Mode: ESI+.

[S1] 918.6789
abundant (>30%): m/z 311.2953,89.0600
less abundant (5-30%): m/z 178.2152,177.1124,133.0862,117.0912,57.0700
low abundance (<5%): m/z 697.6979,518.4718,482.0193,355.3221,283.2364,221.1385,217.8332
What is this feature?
Fragments with one fitting formula: 133.0862 C6H13O3+, 117.0912 C6H13O2+, 89.0600 C4H9O2+, 57.0700 C4H9+. No confident formula. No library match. CE 20.

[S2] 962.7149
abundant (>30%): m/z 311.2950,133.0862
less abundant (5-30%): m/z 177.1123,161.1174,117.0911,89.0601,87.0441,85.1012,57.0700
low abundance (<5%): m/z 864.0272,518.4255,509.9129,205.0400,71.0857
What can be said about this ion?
Fragments with one fitting formula: 161.1174 C8H17O3+, 133.0862 C6H13O3+, 117.0911 C6H13O2+, 89.0601 C4H9O2+, 87.0441 C4H7O2+, 85.1012 C6H13+, 57.0700 C4H9+. No confident formula. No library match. CE 20.

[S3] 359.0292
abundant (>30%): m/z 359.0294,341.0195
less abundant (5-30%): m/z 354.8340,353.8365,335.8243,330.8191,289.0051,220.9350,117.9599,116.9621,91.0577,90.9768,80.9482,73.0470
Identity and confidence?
Reads as inorganic or metal-containing ion. CE 25.

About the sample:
Source given for the study: Homo sapiens
Dataset: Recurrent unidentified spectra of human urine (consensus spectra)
